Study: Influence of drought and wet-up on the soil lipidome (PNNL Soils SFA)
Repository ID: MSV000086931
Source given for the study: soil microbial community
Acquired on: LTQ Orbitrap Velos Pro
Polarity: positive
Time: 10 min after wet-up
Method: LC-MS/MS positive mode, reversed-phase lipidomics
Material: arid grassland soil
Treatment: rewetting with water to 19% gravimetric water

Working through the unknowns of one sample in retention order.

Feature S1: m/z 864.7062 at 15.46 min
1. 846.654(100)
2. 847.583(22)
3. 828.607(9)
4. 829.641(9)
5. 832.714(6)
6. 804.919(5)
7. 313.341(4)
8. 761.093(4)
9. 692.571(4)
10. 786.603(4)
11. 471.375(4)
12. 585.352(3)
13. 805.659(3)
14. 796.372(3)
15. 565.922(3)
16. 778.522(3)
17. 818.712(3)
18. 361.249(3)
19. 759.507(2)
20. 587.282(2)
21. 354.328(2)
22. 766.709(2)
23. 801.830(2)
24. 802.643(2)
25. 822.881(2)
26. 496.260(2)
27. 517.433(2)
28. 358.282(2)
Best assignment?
Tentative composition C55H94NO6+. A better scan would help confirm this. Some main peaks are unassigned, so the spectrum may be mixed.

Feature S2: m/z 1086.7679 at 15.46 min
1. 662.471(100) <C49H60N+>
2. 663.449(74) <C41H61NO6+•>
3. 1068.762(54) <C70H102NO7+ (loss of H2O)>
4. 661.460(44) <C46H61O3+>
5. 644.477(42) <C43H64O4+•>
6. 645.450(32) <C42H61O5+>
7. 1086.784(28) <C70H104NO8+ (precursor)>
8. 643.431(19)
9. 921.821(6)
10. 626.479(5) <C39H64NO5+>
11. 676.495(5)
12. 593.481(5)
13. 677.575(4)
14. 627.397(4)
15. 594.383(3)
16. 681.509(3)
17. 1050.818(3)
18. 625.454(2)
19. 658.224(2)
20. 659.559(2)
21. 592.433(2)
22. 649.467(2)
23. 680.517(2)
What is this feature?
Tentative composition C70H104NO8+. This ion alone may not settle the call. Estimated probability 0.71.

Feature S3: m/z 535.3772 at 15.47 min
1. 343.190(100) <C21H27O4+ (loss of C14H24)>
2. 277.143(33) <C16H21O4+>
3. 411.253(18) <C26H35O4+ (loss of C9H16)>
4. 341.211(18) <C22H29O3+ (loss of C13H22O)>
5. 535.369(16)
6. 221.081(12) <C12H13O4+>
7. 95.085(12) <C7H11+>
8. 331.190(12) <C20H27O4+>
9. 275.128(12) <C16H19O4+>
10. 467.314(11) <C30H43O4+ (loss of C5H8)>
11. 109.101(10) <C8H13+>
12. 285.148(9) <C18H21O3+>
13. 135.117(9) <C10H15+>
14. 97.101(7) <C7H13+>
15. 123.117(6) <C9H15+>
16. 399.252(5) <C25H35O4+ (loss of C10H16)>
17. 393.242(5) <C26H33O3+ (loss of C9H18O)>
18. 479.317(5)
19. 479.234(5)
20. 137.132(4) <C10H17+>
21. 121.101(4) <C9H13+>
22. 219.102(4) <C13H15O3+>
23. 409.274(4)
24. 325.179(4)
25. 345.206(4)
26. 397.237(4)
27. 107.085(4)
28. 423.171(3)
Annotation?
Tentative composition C35H51O4+. Estimated probability 0.76.

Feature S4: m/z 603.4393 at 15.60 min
1. 411.252(100) <C26H35O4+ (loss of C14H24)>
2. 277.143(79) <C16H21O4+>
3. 535.377(52) <C35H51O4+ (loss of C5H8)>
4. 479.314(35) <C31H43O4+ (loss of C9H16)>
5. 409.272(24) <C27H37O3+ (loss of C13H22O)>
6. 203.179(13) <C15H23+>
7. 467.315(12) <C30H43O4+ (loss of C10H16)>
8. 177.163(12) <C13H21+>
9. 517.367(10) <C35H49O3+ (loss of C5H10O)>
10. 223.096(9) <C12H15O4+>
11. 461.306(9) <C31H41O3+ (loss of C9H18O)>
12. 585.429(9) <C40H57O3+ (loss of H2O)>
13. 603.442(8) <C40H59O4+ (precursor)>
14. 221.080(8) <C12H13O4+>
15. 345.205(7) <C21H29O4+>
16. 353.211(7) <C23H29O3+>
17. 163.148(7) <C12H19+>
18. 275.127(6) <C16H19O4+>
19. 538.497(6)
20. 304.299(6)
21. 95.085(5) <C7H11+>
22. 465.298(5) <C30H41O4+ (loss of C10H18)>
23. 353.319(5) <C26H41+>
24. 147.117(5) <C11H15+>
25. 533.402(5)
26. 109.101(5) <C8H13+>
27. 275.163(4) <C17H23O3+>
28. 135.117(4) <C10H15+>
What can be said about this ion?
Tentative composition C40H59O4+. Estimated probability 0.51.

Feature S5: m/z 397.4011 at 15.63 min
1. 95.085(100) <C7H11+>
2. 109.101(99) <C8H13+>
3. 123.117(62) <C9H15+>
4. 97.101(52) <C7H13+>
5. 111.116(38) <C8H15+>
6. 161.132(35)
7. 137.132(33) <C10H17+>
8. 135.117(30) <C10H15+>
9. 147.117(28)
10. 149.132(28) <C11H17+>
11. 215.179(25)
12. 175.148(23)
13. 203.179(22)
14. 189.164(20)
15. 361.382(20) <C26H49+ (loss of 2 H2O)>
16. 257.226(19)
17. 151.148(17) <C11H19+>
18. 243.211(17)
19. 163.148(15) <C12H19+>
20. 121.101(15) <C9H13+>
21. 229.195(12)
22. 165.163(11) <C12H21+>
23. 287.273(11)
24. 201.164(10)
25. 99.080(10) <C6H11O+>
26. 315.304(10)
27. 125.132(10) <C9H17+>
28. 107.085(10) <C8H11+>
Which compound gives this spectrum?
Ion C26H53O2+, likely [M+H]+ of C26H52O2; structure open. Class: Fatty Acyls. Estimated probability 0.77.

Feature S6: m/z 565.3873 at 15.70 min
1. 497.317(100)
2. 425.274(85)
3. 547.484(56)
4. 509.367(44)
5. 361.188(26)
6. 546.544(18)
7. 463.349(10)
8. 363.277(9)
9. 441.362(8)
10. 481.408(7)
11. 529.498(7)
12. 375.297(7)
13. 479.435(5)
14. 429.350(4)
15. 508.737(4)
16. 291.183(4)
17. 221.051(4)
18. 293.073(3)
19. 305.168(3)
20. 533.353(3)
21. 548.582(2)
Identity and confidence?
Tentative composition C36H53O5+. A better scan would help confirm this. Some main peaks are unassigned, so the spectrum may be mixed.

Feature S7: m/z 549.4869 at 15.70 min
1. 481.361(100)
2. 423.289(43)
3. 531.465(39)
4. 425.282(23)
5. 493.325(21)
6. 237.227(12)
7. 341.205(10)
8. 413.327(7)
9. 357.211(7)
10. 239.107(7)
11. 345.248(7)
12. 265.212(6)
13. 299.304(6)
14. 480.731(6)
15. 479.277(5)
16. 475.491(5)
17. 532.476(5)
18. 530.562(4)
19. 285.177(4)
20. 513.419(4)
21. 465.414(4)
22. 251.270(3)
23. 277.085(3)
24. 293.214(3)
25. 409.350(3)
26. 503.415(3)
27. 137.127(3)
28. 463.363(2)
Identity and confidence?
Tentative composition C35H65O4+. A better scan would help confirm this. Some main peaks are unassigned, so the spectrum may be mixed.

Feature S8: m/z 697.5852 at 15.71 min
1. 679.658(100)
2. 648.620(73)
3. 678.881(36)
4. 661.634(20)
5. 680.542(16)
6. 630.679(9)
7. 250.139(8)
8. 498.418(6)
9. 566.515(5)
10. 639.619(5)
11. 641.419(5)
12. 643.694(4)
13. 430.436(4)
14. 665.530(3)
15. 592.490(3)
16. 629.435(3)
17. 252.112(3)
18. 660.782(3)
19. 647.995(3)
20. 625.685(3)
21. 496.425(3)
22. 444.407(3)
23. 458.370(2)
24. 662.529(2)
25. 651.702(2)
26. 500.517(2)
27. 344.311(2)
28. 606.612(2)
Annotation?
Reads as inorganic or metal-containing ion. Estimated probability 0.65.

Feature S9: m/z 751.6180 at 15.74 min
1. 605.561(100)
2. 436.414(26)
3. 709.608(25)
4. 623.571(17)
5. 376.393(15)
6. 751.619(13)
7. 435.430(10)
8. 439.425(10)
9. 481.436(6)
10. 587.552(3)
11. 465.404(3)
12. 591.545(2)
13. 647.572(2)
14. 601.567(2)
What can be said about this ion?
Losses from the precursor: C2H2O to 709.608, C6H10O4 to 605.561. Ranked ion formulas (unconfirmed): C44H83N2O7+ (95% of fragment height).

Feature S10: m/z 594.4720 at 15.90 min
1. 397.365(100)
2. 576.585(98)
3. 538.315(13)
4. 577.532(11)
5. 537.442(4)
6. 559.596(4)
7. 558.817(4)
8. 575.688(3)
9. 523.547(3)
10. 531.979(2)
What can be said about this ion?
Tentative composition C35H64NO6+. A better scan would help confirm this.

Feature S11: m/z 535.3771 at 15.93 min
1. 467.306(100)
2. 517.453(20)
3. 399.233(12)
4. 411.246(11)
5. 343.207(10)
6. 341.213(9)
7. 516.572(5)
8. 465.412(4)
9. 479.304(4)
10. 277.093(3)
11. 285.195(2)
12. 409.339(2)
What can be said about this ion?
Tentative composition C35H51O4+. A better scan would help confirm this. Some main peaks are unassigned, so the spectrum may be mixed.

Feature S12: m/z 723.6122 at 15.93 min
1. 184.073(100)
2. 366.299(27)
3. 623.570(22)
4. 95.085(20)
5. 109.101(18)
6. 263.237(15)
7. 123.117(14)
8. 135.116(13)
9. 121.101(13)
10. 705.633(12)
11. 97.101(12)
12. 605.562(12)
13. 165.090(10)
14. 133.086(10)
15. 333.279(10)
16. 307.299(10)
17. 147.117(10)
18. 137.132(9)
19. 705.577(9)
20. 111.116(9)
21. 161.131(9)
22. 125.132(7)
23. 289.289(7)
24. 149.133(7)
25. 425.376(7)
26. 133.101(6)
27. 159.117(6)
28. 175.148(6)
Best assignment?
Low-mass fragments fit 161.131 C12H17+, 159.117 C12H15+, 147.117 C11H15+, 137.132 C10H17+, 135.116 C10H15+, 133.101 C10H13+, 133.086 C6H13O3+, 125.132 C9H17+, 123.117 C9H15+, 121.101 C9H13+, 111.116 C8H15+, 109.101 C8H13+, 97.101 C7H13+, 95.085 C7H11+.

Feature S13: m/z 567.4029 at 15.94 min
1. 549.429(100)
2. 239.091(97) <C12H15O5+>
3. 469.367(74) <C31H49O3+ (loss of C5H6O2)>
4. 223.096(64) <C12H15O4+>
5. 295.154(61) <C16H23O5+>
6. 511.259(60)
7. 363.216(56) <C21H31O5+>
8. 307.153(49) <C17H23O5+>
9. 345.204(37)
10. 493.251(32)
11. 455.196(26)
12. 109.101(25) <C8H13+>
13. 95.085(25) <C7H11+>
14. 289.143(23) <C17H21O4+>
15. 123.117(22) <C9H15+>
16. 203.179(20) <C15H23+>
17. 135.117(19) <C10H15+>
18. 531.417(17)
19. 161.133(16) <C12H17+>
20. 427.285(16)
21. 149.132(15) <C11H17+>
22. 163.147(14) <C12H19+>
23. 431.352(14) <C28H47O3+ (loss of C8H8O2)>
24. 283.132(14) <C18H19O3+>
25. 291.156(13)
26. 175.148(13) <C13H19+>
27. 121.101(12) <C9H13+>
28. 279.158(12) <C16H23O4+>
Identity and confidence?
The ion is C36H55O5+. Estimated probability 0.99.

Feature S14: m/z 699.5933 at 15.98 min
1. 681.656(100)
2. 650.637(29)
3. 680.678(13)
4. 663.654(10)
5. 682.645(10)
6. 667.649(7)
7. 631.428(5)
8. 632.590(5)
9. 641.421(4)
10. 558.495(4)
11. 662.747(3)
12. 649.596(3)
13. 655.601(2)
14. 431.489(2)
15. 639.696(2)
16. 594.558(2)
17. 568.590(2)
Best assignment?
Reads as inorganic or metal-containing ion. Estimated probability 0.65.

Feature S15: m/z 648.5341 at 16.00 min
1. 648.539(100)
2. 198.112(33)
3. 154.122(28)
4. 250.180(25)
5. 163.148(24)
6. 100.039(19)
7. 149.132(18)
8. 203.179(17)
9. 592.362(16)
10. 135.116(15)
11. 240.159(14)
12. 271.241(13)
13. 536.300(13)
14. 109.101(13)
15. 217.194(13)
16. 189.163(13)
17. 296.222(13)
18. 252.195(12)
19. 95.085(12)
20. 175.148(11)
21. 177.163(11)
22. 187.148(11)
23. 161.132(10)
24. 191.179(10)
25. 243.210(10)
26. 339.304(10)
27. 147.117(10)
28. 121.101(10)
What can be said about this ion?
Ranked ion formulas (unconfirmed): C43H70NO3+ (91% of fragment height). If C43H70NO3+: assigned ions: 339.304 C25H39+, 296.222 C17H30NO3+, 271.241 C20H31+, 252.195 C15H26NO2+, 250.180 C15H24NO2+, 243.210 C18H27+, 240.159 C13H22NO3+, 217.194 C16H25+, 203.179 C15H23+, 198.112 C10H16NO3+, 191.179 C14H23+, 189.163 C14H21+, 187.148 C14H19+, 177.163 C13H21+, 175.148 C13H19+, 163.148 C12H19+, 161.132 C12H17+, 154.122 C9H16NO+, 149.132 C11H17+, 147.117 C11H15+, 135.116 C10H15+, 121.101 C9H13+, 109.101 C8H13+, 100.039 C4H6NO2+, 95.085 C7H11+.

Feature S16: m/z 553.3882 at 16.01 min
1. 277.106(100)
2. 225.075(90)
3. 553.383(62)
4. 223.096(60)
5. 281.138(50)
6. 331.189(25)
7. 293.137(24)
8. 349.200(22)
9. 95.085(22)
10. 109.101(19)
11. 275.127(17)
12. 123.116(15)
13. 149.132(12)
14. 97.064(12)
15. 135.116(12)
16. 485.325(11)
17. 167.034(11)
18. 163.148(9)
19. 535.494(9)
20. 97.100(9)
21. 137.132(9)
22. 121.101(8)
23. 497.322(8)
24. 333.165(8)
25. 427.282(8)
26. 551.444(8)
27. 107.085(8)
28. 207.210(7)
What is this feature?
Losses from the precursor: C5H8 to 485.325. Ranked ion formulas (unconfirmed): C35H53O5+ (97% of fragment height). Top candidate: [M+H]+ of C35H52O5. If C35H53O5+: peaks explained: 485.325 C30H45O5+, 427.282 C27H39O4+, 349.200 C20H29O5+, 331.189 C20H27O4+, 293.137 C16H21O5+, 281.138 C15H21O5+, 277.106 C15H17O5+, 275.127 C16H19O4+, 225.075 C11H13O5+, 223.096 C12H15O4+, 207.210 C15H27+, 167.034 C8H7O4+, 163.148 C12H19+, 149.132 C11H17+, 137.132 C10H17+, 135.116 C10H15+, 123.116 C9H15+, 121.101 C9H13+, 109.101 C8H13+, 107.085 C8H11+, 97.100 C7H13+, 97.064 C6H9O+, 95.085 C7H11+.

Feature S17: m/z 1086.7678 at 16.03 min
1. 662.444(100) <C49H58O+•>
2. 663.428(86) <C44H57NO4+•>
3. 1068.814(51)
4. 644.474(44)
5. 661.429(42)
6. 645.442(25)
7. 643.438(21) <C45H57NO2+•>
8. 626.407(6)
9. 594.483(6)
10. 593.349(6)
11. 921.741(5)
12. 903.732(4) <C66H95O+ (loss of C4H9NO7)>
13. 680.427(3)
14. 627.494(3)
15. 1042.712(2)
16. 920.878(2)
17. 973.890(2)
Best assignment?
Tentative composition C70H104NO8+. This ion alone may not settle the call. Estimated probability 0.63.

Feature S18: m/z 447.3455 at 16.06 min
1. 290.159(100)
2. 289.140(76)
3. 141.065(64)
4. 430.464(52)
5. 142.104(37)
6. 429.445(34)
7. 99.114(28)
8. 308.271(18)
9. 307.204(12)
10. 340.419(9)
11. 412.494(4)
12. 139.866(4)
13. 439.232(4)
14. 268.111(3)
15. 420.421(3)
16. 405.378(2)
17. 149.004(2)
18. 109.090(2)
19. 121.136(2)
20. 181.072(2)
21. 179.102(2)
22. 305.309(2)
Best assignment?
The ion is C28H47O4+. A better scan would help confirm this. Some main peaks are unassigned, so the spectrum may be mixed.

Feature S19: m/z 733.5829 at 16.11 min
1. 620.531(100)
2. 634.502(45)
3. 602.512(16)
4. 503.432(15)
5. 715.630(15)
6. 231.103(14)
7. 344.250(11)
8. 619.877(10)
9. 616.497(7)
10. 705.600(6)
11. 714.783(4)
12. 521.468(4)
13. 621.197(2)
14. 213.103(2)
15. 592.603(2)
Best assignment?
Ranked ion formulas (unconfirmed): C40H82N2O7P+ (74% of fragment height).
